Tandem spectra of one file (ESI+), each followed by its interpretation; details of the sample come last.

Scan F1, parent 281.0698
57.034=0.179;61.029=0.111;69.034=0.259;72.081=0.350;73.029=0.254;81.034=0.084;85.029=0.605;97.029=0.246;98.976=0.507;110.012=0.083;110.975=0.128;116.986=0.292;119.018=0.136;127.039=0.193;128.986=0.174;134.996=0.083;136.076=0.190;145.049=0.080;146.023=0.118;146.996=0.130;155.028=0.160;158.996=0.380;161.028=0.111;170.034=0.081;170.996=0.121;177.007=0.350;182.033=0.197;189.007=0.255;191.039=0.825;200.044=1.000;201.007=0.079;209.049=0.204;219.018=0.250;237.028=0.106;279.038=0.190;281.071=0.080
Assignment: Probably not a sample metabolite as such: calcium adduct ion, CaC12H17O5+. Estimated probability 0.55. CE 27.5.

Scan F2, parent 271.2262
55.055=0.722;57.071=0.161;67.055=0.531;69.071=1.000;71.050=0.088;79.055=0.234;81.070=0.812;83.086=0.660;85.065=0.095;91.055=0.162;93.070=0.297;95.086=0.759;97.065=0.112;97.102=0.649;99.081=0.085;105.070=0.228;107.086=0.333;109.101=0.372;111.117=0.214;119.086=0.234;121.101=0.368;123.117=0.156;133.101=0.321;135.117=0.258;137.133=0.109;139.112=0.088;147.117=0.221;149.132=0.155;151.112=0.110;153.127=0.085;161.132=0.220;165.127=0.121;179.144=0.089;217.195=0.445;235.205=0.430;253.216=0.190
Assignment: Composition C16H31O3+; not identified further. Likely class: Fatty Acyls. Estimated probability 1.00. CE 27.5.
Annotated peaks: m/z 55.055 C4H7+; m/z 57.071 C4H9+; m/z 67.055 C5H7+; m/z 69.071 C5H9+; m/z 71.050 C4H7O+; m/z 79.055 C6H7+; m/z 81.070 C6H9+; m/z 83.086 C6H11+; m/z 85.065 C5H9O+; m/z 91.055 C7H7+; m/z 93.070 C7H9+; m/z 95.086 C7H11+; m/z 97.065 C6H9O+; m/z 97.102 C7H13+; m/z 99.081 C6H11O+; m/z 105.070 C8H9+; m/z 107.086 C8H11+; m/z 109.101 C8H13+; m/z 111.117 C8H15+; m/z 119.086 C9H11+; m/z 121.101 C9H13+; m/z 123.117 C9H15+; m/z 133.101 C10H13+; m/z 135.117 C10H15+; m/z 137.133 C10H17+; m/z 139.112 C9H15O+; m/z 147.117 C11H15+; m/z 149.132 C11H17+; m/z 153.127 C10H17O+; m/z 217.195 C16H25+ loss of 3 H2O; m/z 235.205 C16H27O+ loss of 2 H2O; m/z 253.216 C16H29O2+ loss of H2O

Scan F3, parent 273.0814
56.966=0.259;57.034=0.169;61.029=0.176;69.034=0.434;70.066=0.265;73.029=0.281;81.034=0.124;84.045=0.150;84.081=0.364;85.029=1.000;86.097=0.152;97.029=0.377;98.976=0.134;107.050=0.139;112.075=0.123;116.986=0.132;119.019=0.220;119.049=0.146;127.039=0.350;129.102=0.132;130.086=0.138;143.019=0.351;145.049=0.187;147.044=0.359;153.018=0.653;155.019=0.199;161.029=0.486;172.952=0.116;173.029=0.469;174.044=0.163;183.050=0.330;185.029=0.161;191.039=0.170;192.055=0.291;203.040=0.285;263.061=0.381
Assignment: Low-mass fragments fit 107.050 C7H7O+, 97.029 C5H5O2+, 85.029 C4H5O2+, 81.034 C5H5O+, 73.029 C3H5O2+, 70.066 C4H8N+, 69.034 C4H5O+, 61.029 C2H5O2+. CE 27.5.

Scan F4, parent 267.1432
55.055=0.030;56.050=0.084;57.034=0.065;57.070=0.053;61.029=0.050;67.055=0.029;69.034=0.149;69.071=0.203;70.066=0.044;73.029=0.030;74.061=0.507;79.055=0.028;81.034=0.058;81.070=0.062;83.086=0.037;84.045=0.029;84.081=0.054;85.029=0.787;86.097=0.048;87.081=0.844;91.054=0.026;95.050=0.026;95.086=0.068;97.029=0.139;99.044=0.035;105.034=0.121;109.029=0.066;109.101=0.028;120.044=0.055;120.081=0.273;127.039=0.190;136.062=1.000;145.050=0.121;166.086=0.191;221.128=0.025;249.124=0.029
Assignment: Precursor loses C6H12O6 to 87.081. Low-mass fragments fit 120.081 C8H10N+, 109.029 C6H5O2+, 97.029 C5H5O2+, 95.086 C7H11+, 87.081 C5H11O+, 85.029 C4H5O2+, 84.081 C5H10N+, 81.070 C6H9+, 81.034 C5H5O+, 74.061 C3H8NO+, 69.071 C5H9+, 69.034 C4H5O+, 57.070 C4H9+, 57.034 C3H5O+. CE 27.5.

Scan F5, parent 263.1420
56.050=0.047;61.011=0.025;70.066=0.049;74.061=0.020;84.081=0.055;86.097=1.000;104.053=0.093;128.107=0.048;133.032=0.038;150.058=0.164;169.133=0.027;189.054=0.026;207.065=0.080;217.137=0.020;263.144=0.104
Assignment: C11H23N2O3S+; most likely C11H22N2O3S as [M+H]+. No structure assigned. Likely class: Carboxylic acids and derivatives. Estimated probability 0.92. CE 27.5.
Annotated peaks: m/z 56.050 C3H6N+; m/z 70.066 C4H8N+; m/z 84.081 C5H10N+; m/z 86.097 C5H12N+; m/z 104.053 C4H10NS+; m/z 128.107 C7H14NO+; m/z 150.058 C5H12NO2S+; m/z 263.144 precursor
Possible structures for C11H22N2O3S [M+H]+ (probability): Leu-met, CSCCC(NC(=O)C(N)CC(C)C)C(=O)O, p=0.17; H-Ile-Met-OH, CCC(C)C(N)C(=O)NC(CCSC)C(=O)O, p=0.07; other, p=0.76

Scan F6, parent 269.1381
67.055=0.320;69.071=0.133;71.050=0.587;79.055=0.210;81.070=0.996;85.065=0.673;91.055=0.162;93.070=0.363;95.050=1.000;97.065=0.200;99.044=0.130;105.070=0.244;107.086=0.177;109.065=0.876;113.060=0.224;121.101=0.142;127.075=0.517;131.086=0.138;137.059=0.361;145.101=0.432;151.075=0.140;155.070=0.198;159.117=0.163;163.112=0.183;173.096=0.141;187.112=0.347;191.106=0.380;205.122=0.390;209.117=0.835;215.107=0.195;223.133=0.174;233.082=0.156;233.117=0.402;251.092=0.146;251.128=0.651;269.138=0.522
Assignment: Precursor loses H2O to 251.128, 2 H2O to 233.117, C2H4O2 to 209.117, CH2O2 + H2O to 205.122. Low-mass fragments fit 159.117 C12H15+, 155.070 C8H11O3+, 145.101 C11H13+, 131.086 C10H11+, 127.075 C7H11O2+, 121.101 C9H13+, 113.060 C6H9O2+, 109.065 C7H9O+, 107.086 C8H11+, 105.070 C8H9+, 99.044 C5H7O2+, 97.065 C6H9O+, 95.050 C6H7O+, 93.070 C7H9+, 91.055 C7H7+, 85.065 C5H9O+, 81.070 C6H9+, 79.055 C6H7+, 71.050 C4H7O+, 69.071 C5H9+, 67.055 C5H7+. CE 27.5.

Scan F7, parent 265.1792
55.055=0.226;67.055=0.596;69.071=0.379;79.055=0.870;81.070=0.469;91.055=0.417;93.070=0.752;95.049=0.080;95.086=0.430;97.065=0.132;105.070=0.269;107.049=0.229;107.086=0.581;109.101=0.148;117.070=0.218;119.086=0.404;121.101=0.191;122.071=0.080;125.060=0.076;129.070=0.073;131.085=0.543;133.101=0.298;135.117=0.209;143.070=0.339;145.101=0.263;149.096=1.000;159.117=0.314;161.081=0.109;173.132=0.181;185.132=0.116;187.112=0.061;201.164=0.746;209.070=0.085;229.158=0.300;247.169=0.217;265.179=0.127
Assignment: Tentatively the lipid FA 16:4;O (C16H24O3, [M+H]+). Estimated probability 0.55. CE 27.5.
Annotated peaks: m/z 55.055 C4H7+; m/z 67.055 C5H7+; m/z 69.071 C5H9+; m/z 79.055 C6H7+; m/z 81.070 C6H9+; m/z 91.055 C7H7+; m/z 93.070 C7H9+; m/z 95.049 C6H7O+; m/z 95.086 C7H11+; m/z 97.065 C6H9O+; m/z 105.070 C8H9+; m/z 107.049 C7H7O+; m/z 107.086 C8H11+; m/z 109.101 C8H13+; m/z 117.070 C9H9+; m/z 119.086 C9H11+; m/z 121.101 C9H13+; m/z 125.060 C7H9O2+; m/z 129.070 C10H9+; m/z 131.085 C10H11+; m/z 133.101 C10H13+; m/z 135.117 C10H15+; m/z 143.070 C7H11O3+; m/z 145.101 C11H13+; m/z 149.096 C10H13O+; m/z 159.117 C12H15+; m/z 173.132 C13H17+ loss of C3H8O3; m/z 185.132 C14H17+ loss of C2H8O3; m/z 187.112 C13H15O+ loss of C3H10O2; m/z 201.164 C15H21+ loss of CH2O2 + H2O; m/z 229.158 C16H21O+ loss of 2 H2O; m/z 247.169 C16H23O2+ loss of H2O; m/z 265.179 precursor

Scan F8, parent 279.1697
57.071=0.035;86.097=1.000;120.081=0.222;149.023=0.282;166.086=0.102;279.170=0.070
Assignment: Tentatively H-Leu-Phe-OH, CC(C)CC(N)C(=O)NC(Cc1ccccc1)C(=O)O or a related isomer (C15H22N2O3, [M+H]+). Likely class: Carboxylic acids and derivatives. Estimated probability 0.52. CE 27.5.
Annotated peaks: m/z 86.097 C5H12N+; m/z 120.081 C8H10N+; m/z 149.023 C8H5O3+; m/z 166.086 C9H12NO2+; m/z 279.170 precursor
Possible structures for C15H22N2O3 [M+H]+ (probability): H-Leu-Phe-OH, CC(C)CC(N)C(=O)NC(Cc1ccccc1)C(=O)O, p=0.52; H-Ile-Phe, CCC(C)C(N)C(=O)NC(Cc1ccccc1)C(=O)O, p=0.06; other, p=0.42

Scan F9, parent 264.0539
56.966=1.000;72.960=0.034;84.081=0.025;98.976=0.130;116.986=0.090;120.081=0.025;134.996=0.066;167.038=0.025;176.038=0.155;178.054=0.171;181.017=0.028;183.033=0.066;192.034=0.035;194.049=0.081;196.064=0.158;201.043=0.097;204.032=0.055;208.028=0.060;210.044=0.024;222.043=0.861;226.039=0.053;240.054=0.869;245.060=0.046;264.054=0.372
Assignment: Probably not a sample metabolite as such: calcium adduct ion, CaC11H14NO4+. Estimated probability 0.88. CE 27.5.

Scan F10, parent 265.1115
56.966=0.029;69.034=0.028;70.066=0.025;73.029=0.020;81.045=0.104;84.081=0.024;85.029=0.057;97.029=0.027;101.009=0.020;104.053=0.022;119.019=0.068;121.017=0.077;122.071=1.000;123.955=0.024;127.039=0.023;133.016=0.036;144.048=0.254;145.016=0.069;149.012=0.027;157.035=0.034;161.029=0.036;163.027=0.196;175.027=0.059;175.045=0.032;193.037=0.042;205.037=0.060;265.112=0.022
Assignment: Candidate ion formulas, none certain: C12H17N4OS+ (score 0.22, explains 45%). Low-mass fragments fit 122.071 C6H8N3+, 85.029 C4H5O2+, 81.045 C4H5N2+. CE 27.5.

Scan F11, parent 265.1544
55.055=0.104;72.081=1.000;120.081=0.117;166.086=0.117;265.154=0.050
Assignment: [M+H]+ of C14H20N2O3; probably Valylphenylalanine, CC(C)C(N)C(=O)NC(Cc1ccccc1)C(=O)O or a near isomer. Estimated probability 0.77. CE 27.5.
Annotated peaks: m/z 55.055 C4H7+; m/z 72.081 C4H10N+; m/z 120.081 C8H10N+; m/z 166.086 C9H12NO2+ loss of C5H9NO; m/z 265.154 precursor
Possible structures for C14H20N2O3 [M+H]+ (probability): Valylphenylalanine, CC(C)C(N)C(=O)NC(Cc1ccccc1)C(=O)O, p=0.77; other, p=0.23

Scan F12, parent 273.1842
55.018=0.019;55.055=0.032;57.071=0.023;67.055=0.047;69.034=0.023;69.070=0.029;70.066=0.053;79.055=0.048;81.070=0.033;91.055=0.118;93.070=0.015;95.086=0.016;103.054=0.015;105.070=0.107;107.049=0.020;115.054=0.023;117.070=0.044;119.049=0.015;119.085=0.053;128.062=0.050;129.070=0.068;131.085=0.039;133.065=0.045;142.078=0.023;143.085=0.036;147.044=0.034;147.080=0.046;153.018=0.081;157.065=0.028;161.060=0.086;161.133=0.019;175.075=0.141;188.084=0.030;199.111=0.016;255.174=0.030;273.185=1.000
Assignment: Precursor loses H2O to 255.174. Low-mass fragments fit 161.133 C12H17+, 131.085 C10H11+, 129.070 C10H9+, 119.085 C9H11+, 117.070 C9H9+, 115.054 C9H7+, 107.049 C7H7O+, 105.070 C8H9+, 103.054 C8H7+, 95.086 C7H11+, 93.070 C7H9+, 91.055 C7H7+, 81.070 C6H9+, 79.055 C6H7+, 70.066 C4H8N+, 69.070 C5H9+, 69.034 C4H5O+, 67.055 C5H7+, 55.055 C4H7+, 55.018 C3H3O+. CE 27.5.

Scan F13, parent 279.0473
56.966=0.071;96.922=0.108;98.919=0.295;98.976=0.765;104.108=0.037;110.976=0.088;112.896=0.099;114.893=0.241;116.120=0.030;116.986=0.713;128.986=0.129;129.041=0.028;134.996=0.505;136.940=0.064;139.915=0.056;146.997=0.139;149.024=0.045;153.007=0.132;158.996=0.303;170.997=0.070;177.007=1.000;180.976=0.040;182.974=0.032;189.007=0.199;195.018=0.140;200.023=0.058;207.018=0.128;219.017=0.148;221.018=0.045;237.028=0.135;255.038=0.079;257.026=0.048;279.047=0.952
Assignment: Probably not a sample metabolite as such: calcium adduct ion, CaC5H16N2O7Na+. Estimated probability 0.68. CE 27.5.

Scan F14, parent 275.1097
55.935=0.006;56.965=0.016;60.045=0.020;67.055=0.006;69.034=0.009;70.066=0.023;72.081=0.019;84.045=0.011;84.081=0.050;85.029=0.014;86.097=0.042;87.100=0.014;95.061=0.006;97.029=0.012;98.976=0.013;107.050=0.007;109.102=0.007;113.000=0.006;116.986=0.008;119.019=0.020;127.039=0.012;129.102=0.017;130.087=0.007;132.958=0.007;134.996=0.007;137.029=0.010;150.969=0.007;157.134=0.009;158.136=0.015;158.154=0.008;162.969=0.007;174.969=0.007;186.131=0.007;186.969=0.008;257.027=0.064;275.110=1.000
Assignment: Low-mass fragments fit 109.102 C8H13+, 107.050 C7H7O+, 97.029 C5H5O2+, 95.061 C5H7N2+, 85.029 C4H5O2+, 72.081 C4H10N+, 70.066 C4H8N+, 69.034 C4H5O+, 60.045 C2H6NO+. CE 27.5.

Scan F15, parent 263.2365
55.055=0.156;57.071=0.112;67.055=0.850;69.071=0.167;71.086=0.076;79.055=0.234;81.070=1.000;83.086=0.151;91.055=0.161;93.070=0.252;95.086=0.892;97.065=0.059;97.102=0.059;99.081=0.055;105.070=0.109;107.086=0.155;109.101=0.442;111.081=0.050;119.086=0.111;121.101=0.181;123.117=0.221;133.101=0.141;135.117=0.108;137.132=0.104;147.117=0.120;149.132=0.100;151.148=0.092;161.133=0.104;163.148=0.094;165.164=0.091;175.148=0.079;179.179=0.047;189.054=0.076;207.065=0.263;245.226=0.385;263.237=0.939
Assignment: Composition C18H31O+; not identified further. Likely class: Fatty Acyls. Estimated probability 1.00. CE 27.5.
Annotated peaks: m/z 55.055 C4H7+; m/z 57.071 C4H9+; m/z 67.055 C5H7+; m/z 69.071 C5H9+; m/z 71.086 C5H11+; m/z 79.055 C6H7+; m/z 81.070 C6H9+; m/z 83.086 C6H11+; m/z 91.055 C7H7+; m/z 93.070 C7H9+; m/z 95.086 C7H11+; m/z 97.065 C6H9O+; m/z 97.102 C7H13+; m/z 99.081 C6H11O+; m/z 105.070 C8H9+; m/z 107.086 C8H11+; m/z 109.101 C8H13+; m/z 111.081 C7H11O+; m/z 119.086 C9H11+; m/z 121.101 C9H13+; m/z 123.117 C9H15+; m/z 133.101 C10H13+; m/z 135.117 C10H15+; m/z 137.132 C10H17+; m/z 147.117 C11H15+; m/z 149.132 C11H17+; m/z 151.148 C11H19+; m/z 161.133 C12H17+; m/z 163.148 C12H19+; m/z 165.164 C12H21+ loss of C6H10O; m/z 175.148 C13H19+ loss of C5H12O; m/z 179.179 C13H23+ loss of C5H8O; m/z 245.226 C18H29+ loss of H2O; m/z 263.237 precursor

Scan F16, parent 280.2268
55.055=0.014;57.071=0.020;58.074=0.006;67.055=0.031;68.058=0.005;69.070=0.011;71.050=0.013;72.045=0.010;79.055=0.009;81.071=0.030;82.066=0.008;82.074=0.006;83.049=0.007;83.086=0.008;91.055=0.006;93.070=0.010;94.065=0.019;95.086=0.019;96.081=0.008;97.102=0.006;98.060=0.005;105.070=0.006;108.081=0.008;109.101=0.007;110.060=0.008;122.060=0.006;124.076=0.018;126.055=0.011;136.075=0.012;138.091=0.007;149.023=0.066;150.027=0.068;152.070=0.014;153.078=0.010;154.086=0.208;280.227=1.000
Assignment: C17H30NO2+; most likely C17H29NO2 as [M+H]+. No structure assigned. Estimated probability 0.72. CE 27.5.
Annotated peaks: m/z 55.055 C4H7+; m/z 57.071 C4H9+; m/z 67.055 C5H7+; m/z 69.070 C5H9+; m/z 71.050 C4H7O+; m/z 72.045 C3H6NO+; m/z 79.055 C6H7+; m/z 81.071 C6H9+; m/z 93.070 C7H9+; m/z 94.065 C6H8N+; m/z 95.086 C7H11+; m/z 124.076 C7H10NO+; m/z 126.055 C6H8NO2+; m/z 136.075 C8H10NO+; m/z 152.070 C8H10NO2+; m/z 154.086 C8H12NO2+; m/z 280.227 precursor

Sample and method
Organism listed for the study: Coriandrum sativum
Acquired on: Q Exactive
Data set: Reference metabolome of Coriandrum sativum, several tissues, redundant spectra removed
